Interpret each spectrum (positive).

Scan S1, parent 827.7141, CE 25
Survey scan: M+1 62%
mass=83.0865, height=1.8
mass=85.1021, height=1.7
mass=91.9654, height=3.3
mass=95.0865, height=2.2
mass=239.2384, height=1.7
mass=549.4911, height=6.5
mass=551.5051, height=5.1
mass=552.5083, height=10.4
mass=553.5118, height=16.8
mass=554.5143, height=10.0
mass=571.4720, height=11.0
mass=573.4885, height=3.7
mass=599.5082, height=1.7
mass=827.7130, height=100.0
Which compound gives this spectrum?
Ion formula C51H96NaO6+; adduct and structure open. Retention time: 18.7 min.

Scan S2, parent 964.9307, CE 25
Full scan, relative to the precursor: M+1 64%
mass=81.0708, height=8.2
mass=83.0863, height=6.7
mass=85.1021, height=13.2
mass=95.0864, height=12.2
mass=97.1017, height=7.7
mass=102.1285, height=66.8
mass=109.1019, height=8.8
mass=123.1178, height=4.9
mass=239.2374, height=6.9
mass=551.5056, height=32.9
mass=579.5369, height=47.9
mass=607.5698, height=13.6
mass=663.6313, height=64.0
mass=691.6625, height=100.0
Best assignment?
Ion formula C61H122NO6+; adduct and structure open. Retention time: 18.1 min.

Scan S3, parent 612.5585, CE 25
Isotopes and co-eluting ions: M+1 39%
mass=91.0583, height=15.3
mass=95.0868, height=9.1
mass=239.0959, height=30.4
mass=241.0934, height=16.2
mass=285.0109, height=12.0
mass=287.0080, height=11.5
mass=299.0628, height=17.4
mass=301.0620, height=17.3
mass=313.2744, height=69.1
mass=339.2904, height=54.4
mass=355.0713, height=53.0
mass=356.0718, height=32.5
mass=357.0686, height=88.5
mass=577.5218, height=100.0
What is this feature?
Ion formula C37H74NO5+; adduct and structure open. Retention time: 18.7 min.

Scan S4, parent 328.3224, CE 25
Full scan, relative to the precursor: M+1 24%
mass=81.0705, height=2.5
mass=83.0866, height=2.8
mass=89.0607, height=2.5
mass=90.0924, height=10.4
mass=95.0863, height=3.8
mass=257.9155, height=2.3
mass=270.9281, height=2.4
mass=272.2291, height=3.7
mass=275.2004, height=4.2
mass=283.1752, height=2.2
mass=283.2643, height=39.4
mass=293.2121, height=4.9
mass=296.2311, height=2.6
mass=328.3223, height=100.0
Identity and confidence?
Ion formula C20H42NO2+; adduct and structure open. Retention time: 18.1 min.

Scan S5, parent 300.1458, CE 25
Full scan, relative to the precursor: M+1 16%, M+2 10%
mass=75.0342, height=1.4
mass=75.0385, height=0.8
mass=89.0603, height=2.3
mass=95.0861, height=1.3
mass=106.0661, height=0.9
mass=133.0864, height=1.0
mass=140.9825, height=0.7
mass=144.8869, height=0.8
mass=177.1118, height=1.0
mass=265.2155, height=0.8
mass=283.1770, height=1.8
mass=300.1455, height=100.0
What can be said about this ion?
Best ion formula, uncertain: C14H22NO6+. This spectrum alone may not be enough to confirm it. Retention time: 18.5 min.

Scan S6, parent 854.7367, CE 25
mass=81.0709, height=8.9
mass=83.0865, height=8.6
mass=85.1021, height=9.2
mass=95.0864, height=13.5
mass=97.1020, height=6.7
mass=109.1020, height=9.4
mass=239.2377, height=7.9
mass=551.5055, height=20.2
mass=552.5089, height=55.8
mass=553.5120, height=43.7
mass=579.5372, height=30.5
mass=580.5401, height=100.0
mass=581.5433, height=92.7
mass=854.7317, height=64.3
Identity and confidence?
Fragments with one fitting formula: 109.1020 C8H13+, 97.1020 C7H13+, 95.0864 C7H11+, 85.1021 C6H13+, 83.0865 C6H11+, 81.0709 C6H9+. The spectrum may be mixed. Retention time: 18.8 min.

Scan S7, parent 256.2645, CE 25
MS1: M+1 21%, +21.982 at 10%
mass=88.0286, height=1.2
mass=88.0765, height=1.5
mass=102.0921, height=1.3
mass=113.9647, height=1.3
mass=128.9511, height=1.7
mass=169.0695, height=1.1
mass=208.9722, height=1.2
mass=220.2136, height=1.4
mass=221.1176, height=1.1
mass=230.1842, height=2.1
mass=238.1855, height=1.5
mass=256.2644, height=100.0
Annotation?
Ion formula C16H34NO+; adduct and structure open. A better scan would help confirm this. Retention time: 18.5 min.

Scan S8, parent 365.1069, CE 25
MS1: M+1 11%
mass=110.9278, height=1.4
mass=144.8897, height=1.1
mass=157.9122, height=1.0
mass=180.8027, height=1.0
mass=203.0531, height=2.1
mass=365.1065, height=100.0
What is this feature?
Best ion formula, uncertain: C12H22NaO11+. Retention time: 18.3 min.

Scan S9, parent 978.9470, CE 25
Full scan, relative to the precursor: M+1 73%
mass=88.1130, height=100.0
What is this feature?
Ion formula C62H124NO6+; adduct and structure open. Likely class: Glycerolipids. Retention time: 17.8 min.

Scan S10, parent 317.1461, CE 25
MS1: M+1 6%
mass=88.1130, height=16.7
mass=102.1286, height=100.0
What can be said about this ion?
Tentative formulas, best first: C21H18FN2+ 0.25. Fragments with one fitting formula: 102.1286 C6H16N+, 88.1130 C5H14N+. Retention time: 18.6 min.

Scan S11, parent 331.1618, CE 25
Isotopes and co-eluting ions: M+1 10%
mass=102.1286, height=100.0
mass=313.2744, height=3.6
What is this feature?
Tentative formulas, best first: C22H20FN2+ 0.26. Fragments with one fitting formula: 102.1286 C6H16N+. Retention time: 18.6 min.

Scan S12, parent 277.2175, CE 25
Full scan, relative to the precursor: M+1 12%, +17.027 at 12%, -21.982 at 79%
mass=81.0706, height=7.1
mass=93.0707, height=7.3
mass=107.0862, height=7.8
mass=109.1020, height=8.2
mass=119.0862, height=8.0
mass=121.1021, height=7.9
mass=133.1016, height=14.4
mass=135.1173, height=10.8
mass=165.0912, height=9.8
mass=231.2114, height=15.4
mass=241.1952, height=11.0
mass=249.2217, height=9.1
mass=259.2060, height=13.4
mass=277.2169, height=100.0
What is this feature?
Fragments with one fitting formula: 121.1021 C9H13+, 119.0862 C9H11+, 109.1020 C8H13+, 107.0862 C8H11+, 93.0707 C7H9+, 81.0706 C6H9+. Retention time: 18.2 min.

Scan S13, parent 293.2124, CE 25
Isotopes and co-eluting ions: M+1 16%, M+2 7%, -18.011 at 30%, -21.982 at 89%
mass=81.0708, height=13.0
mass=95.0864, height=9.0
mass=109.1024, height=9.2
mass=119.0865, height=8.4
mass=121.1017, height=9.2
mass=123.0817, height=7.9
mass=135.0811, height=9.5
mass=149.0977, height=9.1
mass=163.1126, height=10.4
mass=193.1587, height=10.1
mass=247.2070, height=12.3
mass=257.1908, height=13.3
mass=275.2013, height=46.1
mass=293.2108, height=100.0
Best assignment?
Neutral losses: CH2O2 to 247.2070. Fragments with one fitting formula: 149.0977 C10H13O+, 123.0817 C8H11O+, 121.1017 C9H13+, 119.0865 C9H11+, 109.1024 C8H13+, 95.0864 C7H11+, 81.0708 C6H9+. Retention time: 18.4 min.

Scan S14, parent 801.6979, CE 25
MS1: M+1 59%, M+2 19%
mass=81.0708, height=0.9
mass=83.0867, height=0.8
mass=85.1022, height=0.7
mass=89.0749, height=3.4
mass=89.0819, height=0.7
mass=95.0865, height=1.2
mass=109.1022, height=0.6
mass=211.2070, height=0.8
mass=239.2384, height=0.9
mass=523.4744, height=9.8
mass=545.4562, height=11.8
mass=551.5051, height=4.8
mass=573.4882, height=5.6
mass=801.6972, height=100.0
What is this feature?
Ion formula C49H94NaO6+; adduct and structure open. Likely class: Glycerolipids. Retention time: 18.7 min.
Peaks: 81.0708 C6H9+; 83.0867 C6H11+; 85.1022 C6H13+; 95.0865 C7H11+; 109.1022 C8H13+; 211.2070 C14H27O+; 239.2384 C16H31O+; 523.4744 C31H64NaO4+; 551.5051 C33H68NaO4+; 573.4882 C35H66NaO4+; 801.6972 C49H94NaO6+ (precursor)

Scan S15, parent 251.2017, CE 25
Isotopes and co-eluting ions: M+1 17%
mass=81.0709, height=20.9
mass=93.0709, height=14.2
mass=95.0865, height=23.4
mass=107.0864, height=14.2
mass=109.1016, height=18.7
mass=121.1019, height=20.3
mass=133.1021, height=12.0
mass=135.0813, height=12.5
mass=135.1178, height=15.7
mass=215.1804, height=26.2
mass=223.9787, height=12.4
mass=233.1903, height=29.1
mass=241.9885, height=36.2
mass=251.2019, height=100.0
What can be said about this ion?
Ion formula C16H27O2+; adduct and structure open. Retention time: 18.1 min.
Peaks: 81.0709 C6H9+ (loss of C10H18O2); 93.0709 C7H9+ (loss of C9H18O2); 95.0865 C7H11+ (loss of C9H16O2); 107.0864 C8H11+ (loss of C8H16O2); 109.1016 C8H13+ (loss of C8H14O2); 121.1019 C9H13+ (loss of C7H14O2); 133.1021 C10H13+ (loss of C6H14O2); 135.0813 C9H11O+ (loss of C7H16O); 135.1178 C10H15+ (loss of C6H12O2); 215.1804 C16H23+ (loss of 2 H2O); 251.2019 C16H27O2+ (precursor)

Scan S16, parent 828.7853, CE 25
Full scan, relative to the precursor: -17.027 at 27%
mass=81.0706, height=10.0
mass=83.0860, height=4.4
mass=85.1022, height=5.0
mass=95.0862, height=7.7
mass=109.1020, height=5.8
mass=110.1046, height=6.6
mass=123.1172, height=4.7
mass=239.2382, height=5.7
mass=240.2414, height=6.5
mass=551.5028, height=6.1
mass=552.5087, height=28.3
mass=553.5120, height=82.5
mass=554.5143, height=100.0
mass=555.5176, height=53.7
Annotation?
Fragments with one fitting formula: 109.1020 C8H13+, 95.0862 C7H11+, 85.1022 C6H13+, 81.0706 C6H9+. Retention time: 18.8 min.

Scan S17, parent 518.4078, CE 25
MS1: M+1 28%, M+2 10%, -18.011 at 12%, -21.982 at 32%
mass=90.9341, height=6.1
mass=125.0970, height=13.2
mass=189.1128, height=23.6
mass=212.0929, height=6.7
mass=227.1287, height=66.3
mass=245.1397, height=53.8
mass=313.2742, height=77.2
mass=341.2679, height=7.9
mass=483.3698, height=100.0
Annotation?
Ion formula C28H56NO7+; adduct and structure open. Retention time: 18.2 min.

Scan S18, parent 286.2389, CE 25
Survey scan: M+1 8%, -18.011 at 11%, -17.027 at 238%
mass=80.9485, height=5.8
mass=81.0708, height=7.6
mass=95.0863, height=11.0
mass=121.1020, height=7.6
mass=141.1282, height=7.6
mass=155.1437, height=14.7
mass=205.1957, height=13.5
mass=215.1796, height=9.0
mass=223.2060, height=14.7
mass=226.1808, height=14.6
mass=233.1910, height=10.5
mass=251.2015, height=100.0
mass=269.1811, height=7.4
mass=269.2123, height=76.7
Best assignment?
C16H32NO3+; most likely C16H28O3 as [M+NH4]+. No structure assigned. Retention time: 18.7 min.

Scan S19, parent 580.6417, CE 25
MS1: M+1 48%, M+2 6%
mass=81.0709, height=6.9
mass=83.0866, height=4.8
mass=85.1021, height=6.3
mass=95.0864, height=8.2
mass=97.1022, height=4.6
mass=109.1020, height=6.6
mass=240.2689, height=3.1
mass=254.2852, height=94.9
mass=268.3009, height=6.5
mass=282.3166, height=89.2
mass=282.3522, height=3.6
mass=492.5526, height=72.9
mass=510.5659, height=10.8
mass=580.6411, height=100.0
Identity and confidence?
Ion formula C39H82NO+; adduct and structure open. Retention time: 17.9 min.

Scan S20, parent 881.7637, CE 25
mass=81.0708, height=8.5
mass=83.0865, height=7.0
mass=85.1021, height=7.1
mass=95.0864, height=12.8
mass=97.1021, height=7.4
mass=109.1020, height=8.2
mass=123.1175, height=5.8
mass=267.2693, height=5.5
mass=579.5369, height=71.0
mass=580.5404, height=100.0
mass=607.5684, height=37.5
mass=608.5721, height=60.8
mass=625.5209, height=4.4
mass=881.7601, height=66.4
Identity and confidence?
Ion formula C55H102NaO6+; adduct and structure open. The spectrum may be mixed. Retention time: 18.8 min.

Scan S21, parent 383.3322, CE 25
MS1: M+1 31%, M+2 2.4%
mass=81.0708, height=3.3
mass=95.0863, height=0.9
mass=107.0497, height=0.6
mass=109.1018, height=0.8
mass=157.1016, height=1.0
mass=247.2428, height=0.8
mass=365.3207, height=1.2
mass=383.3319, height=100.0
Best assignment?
[M+H]+ of C27H42O; best candidate, uncertain: 3,5-cholestadien-7-one, CC(C)CCCC(C)C1CCC2C3C(=O)C=C4C=CCCC4(C)C3CCC12C. Likely class: Steroids and steroid derivatives. Retention time: 18.1 min.
Peaks: 81.0708 C6H9+; 95.0863 C7H11+; 107.0497 C7H7O+; 109.1018 C8H13+; 157.1016 C12H13+; 383.3319 C27H43O+ (precursor)
Ranked candidates: 3,5-cholestadien-7-one, CC(C)CCCC(C)C1CCC2C3C(=O)C=C4C=CCCC4(C)C3CCC12C as [M+H]+, p=0.51; CC(C)CCCC(C)C1CCC2C3=CC=C4CC(=O)CCC4(C)C3CCC21C as [M+H]+, p=0.13; 7-Oxocholesterol, CC(C)CCCC(C)C1CCC2C3C(=O)C=C4CC(O)CCC4(C)C3CCC12C as [M+H-H2O]+, p=0.04; CC(C)CCCC(C)C1CCC2C3C(C=O)=C4C=CCCC4(C)C3CCC12C as [M+H]+, p=0.04; something else, p=0.28

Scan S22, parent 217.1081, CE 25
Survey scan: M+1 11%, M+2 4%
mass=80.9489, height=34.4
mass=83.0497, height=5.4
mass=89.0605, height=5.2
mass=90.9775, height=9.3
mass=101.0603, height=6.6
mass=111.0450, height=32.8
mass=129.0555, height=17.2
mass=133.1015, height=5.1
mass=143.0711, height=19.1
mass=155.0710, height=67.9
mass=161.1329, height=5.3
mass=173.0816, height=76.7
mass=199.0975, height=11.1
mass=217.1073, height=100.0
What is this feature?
Neutral losses: H2O to 199.0975. Fragments with one fitting formula: 143.0711 C7H11O3+, 129.0555 C6H9O3+, 111.0450 C6H7O2+, 101.0603 C5H9O2+, 89.0605 C4H9O2+, 83.0497 C5H7O+. Retention time: 18.1 min.

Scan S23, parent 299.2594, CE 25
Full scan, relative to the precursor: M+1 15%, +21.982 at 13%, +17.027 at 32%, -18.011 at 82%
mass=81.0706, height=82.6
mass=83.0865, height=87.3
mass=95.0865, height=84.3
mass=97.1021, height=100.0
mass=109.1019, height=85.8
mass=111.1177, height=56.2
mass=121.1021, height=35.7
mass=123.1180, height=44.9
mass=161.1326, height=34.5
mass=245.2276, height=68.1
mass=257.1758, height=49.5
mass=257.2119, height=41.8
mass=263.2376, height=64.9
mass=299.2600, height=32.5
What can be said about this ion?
C18H35O3+; most likely C18H34O3 as [M+H]+. No structure assigned. Retention time: 18.6 min.
Peaks: 81.0706 C6H9+; 83.0865 C6H11+; 95.0865 C7H11+; 97.1021 C7H13+; 109.1019 C8H13+ (loss of C10H22O3); 111.1177 C8H15+ (loss of C10H20O3); 121.1021 C9H13+ (loss of C9H22O3); 123.1180 C9H15+ (loss of C9H20O3); 245.2276 C18H29+ (loss of 3 H2O); 299.2600 C18H35O3+ (precursor)
Ranked candidates for C18H34O3 [M+H]+: FA 18:1+1O, CCCCCCCCC1OC1CCCCCCCC(=O)O, p=0.07; 10-Oxooctadecanoic acid, CCCCCCCCC(=O)CCCCCCCCC(=O)O, p=0.05; 12-Oxooctadecanoic acid, CCCCCCC(=O)CCCCCCCCCCC(=O)O, p=0.04; something else, p=0.84

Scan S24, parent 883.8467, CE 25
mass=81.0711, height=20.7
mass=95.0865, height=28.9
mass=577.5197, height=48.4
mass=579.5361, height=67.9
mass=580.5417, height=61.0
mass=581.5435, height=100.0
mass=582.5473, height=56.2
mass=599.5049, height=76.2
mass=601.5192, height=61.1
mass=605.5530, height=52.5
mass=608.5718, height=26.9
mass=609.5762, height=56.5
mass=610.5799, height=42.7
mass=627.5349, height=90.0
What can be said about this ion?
Fragments with one fitting formula: 95.0865 C7H11+, 81.0711 C6H9+. The spectrum may be mixed. Retention time: 18.2 min.

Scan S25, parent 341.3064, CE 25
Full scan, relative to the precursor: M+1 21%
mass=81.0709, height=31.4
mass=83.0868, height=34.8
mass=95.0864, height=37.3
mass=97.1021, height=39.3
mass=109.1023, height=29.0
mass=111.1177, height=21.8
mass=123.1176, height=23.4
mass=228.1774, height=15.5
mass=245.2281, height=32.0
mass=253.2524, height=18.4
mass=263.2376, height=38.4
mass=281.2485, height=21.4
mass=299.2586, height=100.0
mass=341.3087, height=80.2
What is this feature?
C21H41O3+; most likely C21H40O3 as [M+H]+. No structure assigned. Retention time: 17.9 min.
Peaks: 81.0709 C6H9+; 83.0868 C6H11+; 95.0864 C7H11+; 97.1021 C7H13+; 109.1023 C8H13+; 111.1177 C8H15+; 123.1176 C9H15+; 245.2281 C18H29+ (loss of C3H12O3); 341.3087 C21H41O3+ (precursor)

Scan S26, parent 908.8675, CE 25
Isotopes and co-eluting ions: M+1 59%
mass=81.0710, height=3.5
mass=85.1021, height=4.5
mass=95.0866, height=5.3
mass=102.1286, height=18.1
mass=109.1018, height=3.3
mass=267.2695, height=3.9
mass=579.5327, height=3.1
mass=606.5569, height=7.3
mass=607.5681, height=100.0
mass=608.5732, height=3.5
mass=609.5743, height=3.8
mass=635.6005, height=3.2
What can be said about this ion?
Ion formula C57H114NO6+; adduct and structure open. Retention time: 18.4 min.

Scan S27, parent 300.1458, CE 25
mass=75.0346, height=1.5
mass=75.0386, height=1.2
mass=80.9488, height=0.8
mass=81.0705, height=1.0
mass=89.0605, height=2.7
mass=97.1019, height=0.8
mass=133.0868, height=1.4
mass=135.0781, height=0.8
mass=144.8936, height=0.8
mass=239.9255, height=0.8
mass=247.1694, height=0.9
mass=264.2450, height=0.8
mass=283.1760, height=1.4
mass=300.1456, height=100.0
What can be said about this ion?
Best ion formula, uncertain: C14H22NO6+. This spectrum alone may not be enough to confirm it. Retention time: 17.9 min.

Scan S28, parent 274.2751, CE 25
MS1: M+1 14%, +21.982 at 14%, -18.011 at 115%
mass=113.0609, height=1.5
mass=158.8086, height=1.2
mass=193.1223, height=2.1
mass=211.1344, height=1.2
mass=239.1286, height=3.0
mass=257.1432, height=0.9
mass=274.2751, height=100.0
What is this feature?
Best ion formula, uncertain: C16H36NO2+. Retention time: 18.3 min.

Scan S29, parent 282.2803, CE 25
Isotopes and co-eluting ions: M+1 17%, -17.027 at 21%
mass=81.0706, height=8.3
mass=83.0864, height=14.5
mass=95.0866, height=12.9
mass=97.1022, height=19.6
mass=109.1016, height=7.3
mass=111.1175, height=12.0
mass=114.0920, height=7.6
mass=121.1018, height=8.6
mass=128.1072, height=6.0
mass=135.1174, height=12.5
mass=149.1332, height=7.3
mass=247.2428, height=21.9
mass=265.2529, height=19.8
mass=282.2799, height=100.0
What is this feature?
Ion formula C18H36NO+; adduct and structure open. Likely class: Fatty Acyls. Retention time: 18.5 min.
Peaks: 81.0706 C6H9+; 83.0864 C6H11+ (loss of C12H25NO); 95.0866 C7H11+ (loss of C11H25NO); 97.1022 C7H13+ (loss of C11H23NO); 109.1016 C8H13+ (loss of C10H23NO); 111.1175 C8H15+ (loss of C10H21NO); 114.0920 C6H12NO+ (loss of C12H24); 121.1018 C9H13+ (loss of C9H23NO); 128.1072 C7H14NO+ (loss of C11H22); 135.1174 C10H15+ (loss of C8H21NO); 149.1332 C11H17+ (loss of C7H19NO); 282.2799 C18H36NO+ (precursor)

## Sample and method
Species: Mus musculus
MS platform: Thermo Q Exactive Plus Orbitrap
Study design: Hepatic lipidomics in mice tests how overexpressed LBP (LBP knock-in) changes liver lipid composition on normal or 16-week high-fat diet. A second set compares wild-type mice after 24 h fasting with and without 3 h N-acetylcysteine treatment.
Treatment: normal diet
Material: liver
Time: 16 weeks
Method: positive mode, reversed phase C18
Genotype: wild type
Project: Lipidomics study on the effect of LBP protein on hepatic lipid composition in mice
